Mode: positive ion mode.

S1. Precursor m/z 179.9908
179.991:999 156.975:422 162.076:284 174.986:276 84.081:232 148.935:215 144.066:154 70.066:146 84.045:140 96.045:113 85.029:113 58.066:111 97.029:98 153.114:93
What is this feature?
Ion formula probably C5H3NNaO5+. Possibly formed in the source. Eluted at 0.2 min.

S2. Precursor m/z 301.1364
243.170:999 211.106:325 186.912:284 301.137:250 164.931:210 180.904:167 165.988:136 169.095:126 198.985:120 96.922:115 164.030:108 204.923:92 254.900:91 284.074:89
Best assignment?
Composition C11H22N2NaO6+; not identified further. Another ion of the same compound would help confirm this. Much of the strong signal is not assigned to this ion. Eluted at 0.3 min.

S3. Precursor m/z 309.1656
188.074:999 84.081:735[C5H10N+] 170.064:581 128.071:560[C6H10NO2+] 122.071:552 225.124:539[C11H17N2O3+ (loss of CH8O4)] 309.165:364[C12H25N2O7+ precursor] 292.102:335 273.145:324[C12H21N2O5+ (loss of 2 H2O)] 130.086:317[C6H12NO2+] 237.087:251 291.155:233[C12H23N2O6+ (loss of H2O)] 226.071:213 130.050:168[C5H8NO3+]
Best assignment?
Composition C12H25N2O7+; not identified further. Likely class: Carboxylic acids and derivatives. A better scan would help confirm this. Confidence 0.98. Eluted at 0.3 min.

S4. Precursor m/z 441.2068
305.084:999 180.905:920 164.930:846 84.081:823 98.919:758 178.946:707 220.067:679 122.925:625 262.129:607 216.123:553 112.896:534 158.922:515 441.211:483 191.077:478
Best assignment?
Ion formula probably C17H33N2O11+. A better scan would help confirm this. Much of the strong signal is not assigned to this ion. Eluted at 0.3 min.

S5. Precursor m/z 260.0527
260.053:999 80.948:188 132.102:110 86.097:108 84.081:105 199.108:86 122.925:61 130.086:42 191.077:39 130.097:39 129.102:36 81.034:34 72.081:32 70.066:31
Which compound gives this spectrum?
Small ions: 72.081 C4H10N+, 70.066 C4H8N+. Eluted at 0.3 min.

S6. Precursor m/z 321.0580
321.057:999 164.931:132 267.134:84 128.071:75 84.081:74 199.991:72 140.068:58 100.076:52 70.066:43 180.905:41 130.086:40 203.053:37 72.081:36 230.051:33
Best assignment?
Small ions: 84.081 C5H10N+, 72.081 C4H10N+, 70.066 C4H8N+. Eluted at 0.3 min.

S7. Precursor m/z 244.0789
244.079:999[C8H15NNaO6+ precursor] 112.051:328 226.069:122[C8H13NNaO5+ (loss of H2O)] 203.053:75[C6H12NaO6+ (loss of C2H3N)] 84.081:38[C5H10N+] 70.066:35[C4H8N+] 100.076:31[C5H10NO+] 116.071:22[C5H10NO2+] 134.033:22 227.103:19 113.054:15 154.048:15[C5H9NNaO3+ (loss of C3H6O3)] 143.032:14[C4H8NaO4+] 227.072:14
Which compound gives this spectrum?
Tentatively N-acetylglucosamine, CC(=O)NC1C(O)OC(CO)C(O)C1O or a related isomer (C8H15NO6, [M+Na]+). Likely class: Organooxygen compounds. Confidence 0.54. Eluted at 0.3 min.
Candidates for C8H15NO6 [M+Na]+, with the chance of each: N-acetylglucosamine, CC(=O)NC1C(O)OC(CO)C(O)C1O, p=36%; N-Acetyl-D-Mannosamine, CC(=O)NC(C=O)C(O)C(O)C(O)CO, p=12%; not listed, p=52%

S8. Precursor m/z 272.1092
272.112:999[C10H19NNaO6+ precursor] 70.066:907[C4H8N+] 182.079:659[C7H13NNaO3+ (loss of C3H6O3)] 198.985:491 175.119:450 116.071:333[C5H10NO2+] 213.124:291 85.029:239[C4H5O2+] 140.068:220[C5H11NNaO2+] 136.062:213 113.021:211[C3H6NaO3+] 226.119:199 110.071:198 84.081:192[C5H10N+]
What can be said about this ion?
Ion C10H19NNaO6+, likely [M+Na]+ of C10H19NO6; structure open. A better scan would help confirm this. Confidence 0.76. Eluted at 0.3 min.

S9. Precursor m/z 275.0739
185.039:999 159.028:785[C5H4N4NaO+] 200.044:508[C8H7N3NaO2+ (loss of C2H5NO2)] 84.045:504[C4H6NO+] 84.081:487[C5H10N+] 176.034:435[C9H6NO3+ (loss of CH6N3NaO)] 258.108:390 70.066:371[C4H8N+] 130.050:348[C5H8NO3+] 73.029:344[C3H5O2+] 191.039:340 230.139:319 258.134:249 85.029:240[C4H5O2+]
Annotation?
Ion C10H12N4NaO4+, likely [M+Na]+ of C10H12N4O4; structure open. A better scan would help confirm this. Confidence 0.73. Eluted at 0.3 min.
Candidates for C10H12N4O4 [M+Na]+, with the chance of each: Deoxyinosine, O=c1[nH]cnc2c1ncn2C1CC(O)C(CO)O1, p=20%; not listed, p=80%

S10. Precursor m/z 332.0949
136.062:999 314.085:483[C11H17NNaO8+ (loss of H2O)] 332.095:450[C11H19NNaO9+ precursor] 84.081:249[C5H10N+] 81.034:175[C5H5O+] 112.051:158 70.066:111[C4H8N+] 296.073:105 129.102:100 73.029:93[C3H5O2+] 314.134:89 130.086:86[C6H12NO2+] 147.113:82 315.087:74
Best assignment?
Composition C11H19NNaO9+; not identified further. Confidence 1.00. Eluted at 0.3 min.

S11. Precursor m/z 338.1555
112.051:999[C4H6N3O+] 118.086:384[C5H12NO2+] 237.087:183[C11H13N2O4+] 116.071:121[C5H10NO2+] 70.066:111[C4H8N+] 101.060:103[C5H9O2+] 254.114:97[C11H16N3O4+ (loss of CH8O4)] 204.087:70[C8H14NO5+] 114.055:63 159.077:60[C6H11N2O3+] 136.062:49 320.139:48 285.108:48[C12H17N2O6+ (loss of 2 H2O + NH3)] 267.098:48[C12H15N2O5+ (loss of H9NO3)]
Annotation?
Ion C12H24N3O8+, likely [M+H]+ of C12H23N3O8; structure open. A better scan would help confirm this. Confidence 0.82. Eluted at 0.3 min.
Candidates for C12H23N3O8 [M+H]+, with the chance of each: NC(=O)NCCCC(NCC(=O)C(O)C(O)C(O)CO)C(=O)O (in silico), p=10%; not listed, p=90%

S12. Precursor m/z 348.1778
348.177:999[C14H26N3O7+ precursor] 136.062:630 152.057:221 317.134:152[C13H21N2O7+ (loss of CH5N)] 128.071:107[C6H10NO2+] 73.076:95[C3H9N2+] 110.060:89[C6H8NO+] 123.092:87[C7H11N2+] 165.102:83[C9H13N2O+] 86.060:80[C4H8NO+] 60.045:75[C2H6NO+] 84.081:72[C5H10N+] 84.045:71[C4H6NO+] 102.055:70[C4H8NO2+]
Identity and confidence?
Ion formula probably C14H26N3O7+. A better scan would help confirm this. Confidence 0.66. Eluted at 0.3 min.

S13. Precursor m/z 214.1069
70.066:999[C4H8N+] 72.081:427[C4H10N+] 116.071:266[C5H10NO2+ (loss of C5H6O2)] 168.102:144[C9H14NO2+ (loss of CH2O2)] 214.108:116[C10H16NO4+ precursor] 84.081:108[C5H10N+] 196.060:67 197.092:67 179.082:57 71.069:53 152.071:41[C8H10NO2+ (loss of C2H6O2)] 113.964:40 150.092:37 110.071:33
What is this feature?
Ion C10H16NO4+, likely [M+H]+ of C10H15NO4; structure open. Likely class: Carboxylic acids and derivatives. Confidence 0.90. Eluted at 0.4 min.
Candidates for C10H15NO4 [M+H]+, with the chance of each: CC(=O)C=CC(=O)NC(C(=O)O)C(C)C (in silico), p=15%; not listed, p=85%

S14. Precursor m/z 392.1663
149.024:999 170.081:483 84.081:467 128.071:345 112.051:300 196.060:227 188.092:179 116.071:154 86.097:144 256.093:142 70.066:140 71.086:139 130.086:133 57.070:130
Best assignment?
Small ions: 116.071 C5H10NO2+, 86.097 C5H12N+, 84.081 C5H10N+, 71.086 C5H11+, 70.066 C4H8N+, 57.070 C4H9+. Eluted at 0.4 min.

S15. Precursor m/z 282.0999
246.079:999[C10H16NO4S+ (loss of 2 H2O)] 264.090:665[C10H18NO5S+ (loss of H2O)] 133.032:481[C5H9O2S+] 200.074:338[C9H14NO2S+ (loss of CH6O4)] 218.085:276[C9H16NO3S+ (loss of CH2O2 + H2O)] 104.053:273[C4H10NS+] 81.034:257[C5H5O+] 182.064:218[C9H12NOS+] 88.039:212[C3H6NO2+] 150.058:182[C5H12NO2S+] 190.071:178[C7H12NO5+ (loss of C3H8OS)] 247.083:136 131.058:119 154.050:114[C7H8NO3+]
Annotation?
Ion C10H20NO6S+, likely [M+H]+ of C10H19NO6S; structure open. Confidence 0.86. Eluted at 0.4 min.
Candidates for C10H19NO6S [M+H]+, with the chance of each: CSCCC(NCC(=O)C(O)C(O)CO)C(=O)O, p=12%; not listed, p=88%

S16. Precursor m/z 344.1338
326.123:999[C15H20NO7+ (loss of H2O)] 308.112:579[C15H18NO6+ (loss of 2 H2O)] 280.118:430[C14H18NO5+ (loss of CH2O2 + H2O)] 165.055:375[C9H9O3+] 182.081:360[C9H12NO3+] 136.076:316[C8H10NO+] 148.076:300[C9H10NO+] 327.126:198 194.081:173[C10H12NO3+] 123.044:136[C7H7O2+] 127.039:123[C6H7O3+] 97.029:113[C5H5O2+] 309.115:111 260.092:111[C14H14NO4+ (loss of CH8O4)]
Best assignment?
[M+H]+ of C15H21NO8; probably N-Fructosyl tyrosine, O=C(O)C(Cc1ccc(O)cc1)NCC1(O)OC(CO)C(O)C1O or a near isomer. Likely class: Carboxylic acids and derivatives. Confidence 0.88. Eluted at 0.4 min.
Candidates for C15H21NO8 [M+H]+, with the chance of each: N-Fructosyl tyrosine, O=C(O)C(Cc1ccc(O)cc1)NCC1(O)OC(CO)C(O)C1O, p=27%; N-(1-deoxy-fructopyranos-1-yl)-tyrosine betaine, O=C(O)C(Cc1ccc(O)cc1)NCC1(O)OCC(O)C(O)C1O, p=15%; O=C(O)C(Cc1ccc(O)cc1)NCC(=O)C(O)C(O)C(O)CO, p=3%; not listed, p=55%

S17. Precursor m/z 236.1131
126.055:999[C6H8NO2+] 138.055:602[C7H8NO2+ (loss of C2H10O4)] 144.066:577[C6H10NO3+ (loss of C3H8O3)] 186.076:375[C8H12NO4+ (loss of CH6O2)] 84.045:320[C4H6NO+] 204.087:286[C8H14NO5+ (loss of CH4O)] 60.045:189[C2H6NO+] 168.066:160[C8H10NO3+ (loss of CH8O3)] 98.060:128[C5H8NO+] 96.044:116[C5H6NO+] 127.059:68 97.029:63[C5H5O2+] 146.060:55[C9H8NO+ (loss of H10O5)] 127.039:49[C6H7O3+]
What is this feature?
[M+H]+ of C9H17NO6; probably Methyl 2-acetamido-2-deoxy-glucopyranoside, COC1OC(CO)C(O)C(O)C1NC(C)=O or a near isomer. Likely class: Organooxygen compounds. Confidence 0.84. Eluted at 0.4 min.
Candidates for C9H17NO6 [M+H]+, with the chance of each: Methyl 2-acetamido-2-deoxy-glucopyranoside, COC1OC(CO)C(O)C(O)C1NC(C)=O, p=30%; COC1OC(CO)C(O)C(NC(C)=O)C1O, p=4%; COC1OC(C(O)CO)C(O)C1NC(C)=O, p=3%; not listed, p=63%

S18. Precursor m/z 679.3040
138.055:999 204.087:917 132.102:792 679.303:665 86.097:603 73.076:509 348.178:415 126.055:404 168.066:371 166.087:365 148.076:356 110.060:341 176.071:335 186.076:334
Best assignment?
Small ions: 86.097 C5H12N+, 73.076 C3H9N2+. Eluted at 0.4 min.

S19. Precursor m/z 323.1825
60.056:999 127.087:380[C6H11N2O+] 264.134:214[C13H18N3O3+ (loss of CH5N3)] 81.034:95[C5H5O+] 58.066:76[C3H8N+] 238.155:56[C12H20N3O2+ (loss of C2H3N3O)] 86.097:51[C5H12N+] 132.102:44[C6H14NO2+] 265.137:37 219.077:35 84.081:35 176.071:31 112.051:23 128.090:23
Identity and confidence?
Ion formula probably C14H23N6O3+. Confidence 0.58. Eluted at 0.4 min.

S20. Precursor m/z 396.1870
246.134:999[C11H20NO5+] 200.128:440[C10H18NO3+] 228.123:217[C11H18NO4+] 218.139:164[C10H20NO4+] 86.097:133[C5H12N+] 247.137:123 73.029:118[C3H5O2+] 378.176:106[C16H28NO9+ (loss of H2O)] 264.144:72[C11H22NO6+] 144.102:68[C7H14NO2+] 88.040:68[C3H6NO2+] 132.102:62[C6H14NO2+] 57.034:60[C3H5O+] 182.118:59[C10H16NO2+]
Annotation?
Ion C16H30NO10+, likely [M+H]+ of C16H29NO10; structure open. Confidence 0.80. Eluted at 0.4 min.

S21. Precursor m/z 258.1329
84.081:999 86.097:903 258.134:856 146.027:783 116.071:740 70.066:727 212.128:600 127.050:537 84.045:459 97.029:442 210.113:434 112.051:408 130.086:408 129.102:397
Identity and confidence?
Mass differences fit CH2O2 to 212.128. Small ions: 116.071 C5H10NO2+, 86.097 C5H12N+, 84.081 C5H10N+, 84.045 C4H6NO+, 70.066 C4H8N+. Eluted at 0.4 min.

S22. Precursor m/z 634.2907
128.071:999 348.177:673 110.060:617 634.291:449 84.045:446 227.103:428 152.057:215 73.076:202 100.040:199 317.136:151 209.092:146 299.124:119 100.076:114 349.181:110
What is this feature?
Small ions: 100.040 C4H6NO2+, 84.045 C4H6NO+, 73.076 C3H9N2+. Eluted at 0.4 min.

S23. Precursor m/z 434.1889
434.189:999[C17H32N5O4S2+ precursor] 169.097:391[C8H13N2O2+] 201.069:247 72.081:205[C4H10N+] 127.087:134[C6H11N2O+] 323.157:110[C12H27N4O2S2+] 70.066:82[C4H8N+] 416.178:60[C17H30N5O3S2+ (loss of H2O)] 306.130:55 137.046:54 183.113:46[C9H15N2O2+] 257.197:42[C12H25N4O2+] 272.142:42[C12H22N3O2S+] 235.057:41
Best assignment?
Ion C17H32N5O4S2+, likely [M+H]+ of C17H31N5O4S2; structure open. Likely class: Carboxylic acids and derivatives. Confidence 0.87. Eluted at 0.4 min.

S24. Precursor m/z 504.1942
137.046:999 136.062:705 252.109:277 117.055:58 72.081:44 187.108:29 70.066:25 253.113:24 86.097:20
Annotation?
Ion formula probably C18H34NO15+. A better scan would help confirm this. Eluted at 0.4 min.

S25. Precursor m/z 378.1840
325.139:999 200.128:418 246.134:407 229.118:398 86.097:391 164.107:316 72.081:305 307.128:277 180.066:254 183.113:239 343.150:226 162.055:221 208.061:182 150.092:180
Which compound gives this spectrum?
Small ions: 86.097 C5H12N+, 72.081 C4H10N+. Eluted at 0.4 min.

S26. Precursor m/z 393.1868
339.156:999[C16H23N2O6+ (loss of 3 H2O)] 164.107:507[C10H14NO+] 200.128:397[C10H18NO3+] 179.034:324[C9H7O4+] 86.097:265[C5H12N+] 340.158:175 357.166:164[C16H25N2O7+ (loss of 2 H2O)] 96.045:138[C5H6NO+] 149.023:127[C8H5O3+] 196.061:127[C9H10NO4+] 151.039:121[C8H7O3+] 140.068:112 178.050:102[C9H8NO3+] 166.123:91[C10H16NO+]
Which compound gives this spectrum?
Ion formula probably C16H29N2O9+. Confidence 0.59. Eluted at 0.5 min.
Candidates for C16H28N2O9 [M+H]+, with the chance of each: CCCCC(=O)NCC(O)C(O)C1OC(O)(C(=O)O)CC(O)C1NC(C)=O, p=19%; CCC(C)C(=O)NCC(O)C(O)C1OC(O)(C(=O)O)CC(O)C1NC(C)=O, p=5%; not listed, p=76%

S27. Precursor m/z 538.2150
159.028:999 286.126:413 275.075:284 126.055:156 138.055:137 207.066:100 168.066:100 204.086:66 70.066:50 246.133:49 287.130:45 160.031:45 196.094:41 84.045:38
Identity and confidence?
Tentative formulas, best first: C22H36NO14+ 0.28. Eluted at 0.5 min.

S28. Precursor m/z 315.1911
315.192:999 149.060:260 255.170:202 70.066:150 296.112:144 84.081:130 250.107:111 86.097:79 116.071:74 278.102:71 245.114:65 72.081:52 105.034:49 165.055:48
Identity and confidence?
Mass differences fit C2H4O2 to 255.170. Small ions: 116.071 C5H10NO2+, 86.097 C5H12N+, 84.081 C5H10N+, 72.081 C4H10N+, 70.066 C4H8N+. Tentative formulas, best first: C15H27N2O5+ 0.13. Eluted at 0.5 min.

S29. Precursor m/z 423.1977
339.155:999[C16H23N2O6+ (loss of CH8O4)] 387.177:443[C17H27N2O8+ (loss of 2 H2O)] 86.097:427[C5H12N+] 164.107:407[C10H14NO+] 84.081:248[C5H10N+] 340.159:228 230.139:197[C11H20NO4+] 226.071:154[C10H12NO5+] 369.165:146[C17H25N2O7+ (loss of 3 H2O)] 129.102:140[C6H13N2O+] 148.061:137[C5H10NO4+] 261.145:127[C11H21N2O5+] 112.051:126 81.034:116[C5H5O+]
Which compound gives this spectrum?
Tentatively N-Fructosyl isoleucylglutamate, CCC(C)C(NCC1(O)OCC(O)C(O)C1O)C(=O)NC(CCC(=O)O)C(=O)O or a related isomer (C17H30N2O10, [M+H]+). Likely class: Carboxylic acids and derivatives. Confidence 0.57. Eluted at 0.5 min.
Candidates for C17H30N2O10 [M+H]+, with the chance of each: N-Fructosyl isoleucylglutamate, CCC(C)C(NCC1(O)OCC(O)C(O)C1O)C(=O)NC(CCC(=O)O)C(=O)O, p=20%; CC(C)CC(NCC(=O)C(O)C(O)C(O)CO)C(=O)NC(CCC(=O)O)C(=O)O (in silico), p=6%; not listed, p=74%

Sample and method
Organism: Mus musculus
Acquired on: Q Exactive
Preparation in this study: Fecal extracts; Kinetex C18 UHPLC, 9 min gradient water/acetonitrile with 0.1% formic acid; Q Exactive positive mode data-dependent MS/MS, MS1 150-1500 m/z.
Sample: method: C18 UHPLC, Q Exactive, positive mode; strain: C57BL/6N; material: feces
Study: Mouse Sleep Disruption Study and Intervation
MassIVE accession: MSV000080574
